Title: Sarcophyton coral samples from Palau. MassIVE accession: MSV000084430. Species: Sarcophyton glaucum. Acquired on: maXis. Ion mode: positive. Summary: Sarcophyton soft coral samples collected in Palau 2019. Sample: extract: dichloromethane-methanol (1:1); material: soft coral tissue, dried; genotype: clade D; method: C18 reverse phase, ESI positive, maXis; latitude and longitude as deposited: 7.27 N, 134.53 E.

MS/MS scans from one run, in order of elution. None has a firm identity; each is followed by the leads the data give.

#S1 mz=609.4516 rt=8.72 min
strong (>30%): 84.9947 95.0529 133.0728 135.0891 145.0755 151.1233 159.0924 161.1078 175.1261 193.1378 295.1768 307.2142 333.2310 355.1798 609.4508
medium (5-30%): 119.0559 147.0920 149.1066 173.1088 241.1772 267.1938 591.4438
Small ions: 161.1078 C10H13N2+, 151.1233 C9H15N2+, 145.0755 C9H9N2+.

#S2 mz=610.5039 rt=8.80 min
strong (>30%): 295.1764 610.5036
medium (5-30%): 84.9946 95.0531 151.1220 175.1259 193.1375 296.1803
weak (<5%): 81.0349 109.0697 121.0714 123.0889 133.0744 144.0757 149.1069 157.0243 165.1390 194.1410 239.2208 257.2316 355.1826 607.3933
Small ions: 165.1390 C10H17N2+, 149.1069 C9H13N2+.

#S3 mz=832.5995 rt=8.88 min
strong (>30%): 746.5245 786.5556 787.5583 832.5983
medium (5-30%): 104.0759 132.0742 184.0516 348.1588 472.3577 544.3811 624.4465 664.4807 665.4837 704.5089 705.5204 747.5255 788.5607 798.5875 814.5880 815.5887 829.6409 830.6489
Neutral losses: H2O to 814.5880, C2H6O to 786.5556.

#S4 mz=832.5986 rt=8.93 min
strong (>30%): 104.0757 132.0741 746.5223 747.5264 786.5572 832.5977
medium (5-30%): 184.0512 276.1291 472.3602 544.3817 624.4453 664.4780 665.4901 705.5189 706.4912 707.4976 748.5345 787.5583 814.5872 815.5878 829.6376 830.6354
Neutral losses: H2O to 814.5872, C2H6O to 786.5572.

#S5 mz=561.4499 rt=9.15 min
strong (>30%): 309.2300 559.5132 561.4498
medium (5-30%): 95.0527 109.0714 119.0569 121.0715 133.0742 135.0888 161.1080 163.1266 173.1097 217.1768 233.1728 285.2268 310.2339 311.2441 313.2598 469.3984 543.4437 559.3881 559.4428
No confident match or formula.

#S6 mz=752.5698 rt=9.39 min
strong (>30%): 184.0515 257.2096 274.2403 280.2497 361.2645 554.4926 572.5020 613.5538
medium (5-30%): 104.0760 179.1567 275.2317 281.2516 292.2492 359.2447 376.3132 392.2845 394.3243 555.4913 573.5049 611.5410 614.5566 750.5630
Tentative composition C43H78NO9+.

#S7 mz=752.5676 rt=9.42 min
strong (>30%): 184.0516 [C12H8O2+•] 257.2088 280.2490 359.2460 [C22H33NO3+•] 361.2624 [C22H35NO3+•] 554.4921 [C37H64NO2+ (C6H14O7 lost)] 613.5557 [C41H73O3+ (C2H5NO6 lost)] 749.5089
medium (5-30%): 95.0540 104.0764 145.0743 173.1102 196.0519 [C13H8O2+•] 201.1431 274.2385 [C15H32NO3+] 275.2224 [C15H31O4+] 362.2677 [C22H36NO3+] 392.2843 572.5057 [C37H66NO3+ (C6H12O6 lost)] 611.5395 [C41H71O3+ (C2H7NO6 lost)] 750.5293 750.5920
Tentative composition C43H78NO9+.

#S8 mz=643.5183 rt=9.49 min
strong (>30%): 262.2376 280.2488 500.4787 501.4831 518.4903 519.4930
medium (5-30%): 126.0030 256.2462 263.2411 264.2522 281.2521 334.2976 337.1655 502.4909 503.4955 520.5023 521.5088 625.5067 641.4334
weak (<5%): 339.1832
Tentative composition C36H72N2O5P+. This ion alone may not settle the call.

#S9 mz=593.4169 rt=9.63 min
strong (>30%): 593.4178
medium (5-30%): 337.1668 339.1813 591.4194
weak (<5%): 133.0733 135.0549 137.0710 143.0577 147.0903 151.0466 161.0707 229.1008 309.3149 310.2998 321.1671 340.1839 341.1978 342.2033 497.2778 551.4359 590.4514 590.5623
Small ions: 137.0710 C7H9N2O+.

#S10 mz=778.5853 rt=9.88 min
strong (>30%): 778.5840 [C43H81NNaO9+ (precursor)]
medium (5-30%): 184.0515 [C12H8O2+•] 639.5350 [C42H71O4+ (CH10NNaO5 lost)]
weak (<5%): 123.0889 147.0910 163.9843 185.0535 203.1590 313.2622 353.2941 355.0606 366.1901 369.3424 599.5211 601.5245 640.5363 717.5274 [C41H74NaO8+ (C2H7NO lost)] 775.4989 775.5743 775.6395 776.5486 776.6538
Tentative composition C43H81NNaO9+. This ion alone may not settle the call.

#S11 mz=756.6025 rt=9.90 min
strong (>30%): 184.0520 [C12H8O2+•] 276.2541 [C15H34NO3+] 754.6204
medium (5-30%): 104.0772 132.0755 147.9888 259.2292 [C18H29N+•] 277.2591 294.2658 300.2760 362.2678 [C22H36NO3+] 396.3385 [C28H44O+•] 558.5239 [C37H68NO2+ (C6H14O7 lost)] 559.5242 [C41H67+ (C2H15NO9 lost)] 560.5310 576.5355 [C37H70NO3+ (C6H12O6 lost)] 689.4997 738.5919 739.5850 753.5396 753.6060 754.5607
Tentative composition C43H82NO9+. This scan alone may not settle the call.

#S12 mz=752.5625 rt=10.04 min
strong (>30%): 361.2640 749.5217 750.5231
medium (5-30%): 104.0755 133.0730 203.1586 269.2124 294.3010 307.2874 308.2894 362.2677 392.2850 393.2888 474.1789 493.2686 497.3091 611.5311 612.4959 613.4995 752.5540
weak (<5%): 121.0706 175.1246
Tentative composition C43H79NO7P+. This scan alone may not settle the call.

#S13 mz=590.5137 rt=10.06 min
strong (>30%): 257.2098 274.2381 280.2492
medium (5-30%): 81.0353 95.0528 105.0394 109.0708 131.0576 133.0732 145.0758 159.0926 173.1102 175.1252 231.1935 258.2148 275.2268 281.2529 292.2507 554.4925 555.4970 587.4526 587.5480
Neutral losses: 2 H2O to 554.4925. Small ions: 145.0758 C9H9N2+.

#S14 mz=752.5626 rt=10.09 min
strong (>30%): 361.2643
medium (5-30%): 121.0714 131.0578 203.1592 269.2095 294.3033 307.2867 330.2670 362.2686 363.2699 392.2844 393.2875 611.5385 [C41H71O3+ (C2H8NO4P lost)] 749.5226 750.5256
weak (<5%): 109.0709 119.0567 129.0275 133.0742 612.5434
A weak lead: PE O-38:5, C43H78NO7P, [M+H]+. This scan alone may not settle the call.

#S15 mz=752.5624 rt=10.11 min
strong (>30%): 361.2643 362.2681
medium (5-30%): 119.0561 121.0723 133.0731 157.0760 203.1586 269.2098 294.3024 307.2866 392.2841 393.2881 611.5399 [C41H71O3+ (C2H8NO4P lost)] 749.5192
weak (<5%): 109.0699 129.0261 147.0912 308.2906 330.2690 363.2708 612.5426 752.5547 [C43H79NO7P+ (precursor)]
A weak lead: PE O-38:5, C43H78NO7P, [M+H]+. This scan alone may not settle the call.

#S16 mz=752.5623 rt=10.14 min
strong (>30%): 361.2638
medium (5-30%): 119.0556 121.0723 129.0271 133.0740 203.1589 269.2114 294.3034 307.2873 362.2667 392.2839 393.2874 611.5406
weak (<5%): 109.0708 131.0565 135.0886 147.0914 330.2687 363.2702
Tentative composition C43H79NO7P+. This scan alone may not settle the call.

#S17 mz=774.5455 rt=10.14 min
strong (>30%): 163.9841 184.0513 633.5216 [C41H70NaO3+ (C2H8NO4P lost)] 731.5007 [C41H73NaO7P+ (C2H5N lost)] 732.5046 774.5447 [C43H78NNaO7P+ (precursor)]
medium (5-30%): 120.9372 145.9723 307.2864 445.2618 463.2155 464.2210 611.5404 [C41H71O3+ (C2H7NNaO4P lost)] 634.5252 651.5358 733.5062 771.5628 771.6235 772.5754
weak (<5%): 289.2764 414.2677 612.5408
A weak lead: PE O-38:5, C43H78NO7P, [M+Na]+. This ion alone may not settle the call.

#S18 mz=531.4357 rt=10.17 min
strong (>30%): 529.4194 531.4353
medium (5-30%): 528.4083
Tentative formulas, best first: C29H59N2O6+ (43% of fragment height); C33H59N2OS+ (43% of fragment height).

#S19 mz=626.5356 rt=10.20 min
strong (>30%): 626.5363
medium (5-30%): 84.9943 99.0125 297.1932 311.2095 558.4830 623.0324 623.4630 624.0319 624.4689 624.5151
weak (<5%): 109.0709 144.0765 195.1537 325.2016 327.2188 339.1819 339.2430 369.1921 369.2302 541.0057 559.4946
Small ions: 144.0765 C5H10N3O2+.

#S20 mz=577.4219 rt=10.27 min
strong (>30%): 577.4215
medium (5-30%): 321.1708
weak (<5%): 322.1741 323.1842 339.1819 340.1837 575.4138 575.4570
Tentative formulas, best first: C33H57N2O6+ (44% of fragment height).

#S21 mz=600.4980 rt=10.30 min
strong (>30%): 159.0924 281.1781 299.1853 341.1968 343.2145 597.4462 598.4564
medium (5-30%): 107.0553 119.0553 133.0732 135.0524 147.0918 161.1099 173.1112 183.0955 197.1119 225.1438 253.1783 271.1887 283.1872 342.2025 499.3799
Unknown.

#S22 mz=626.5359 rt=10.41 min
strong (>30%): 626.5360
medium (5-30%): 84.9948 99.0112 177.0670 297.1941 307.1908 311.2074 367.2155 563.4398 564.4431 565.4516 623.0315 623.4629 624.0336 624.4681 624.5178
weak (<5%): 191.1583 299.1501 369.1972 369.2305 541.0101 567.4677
No annotation.
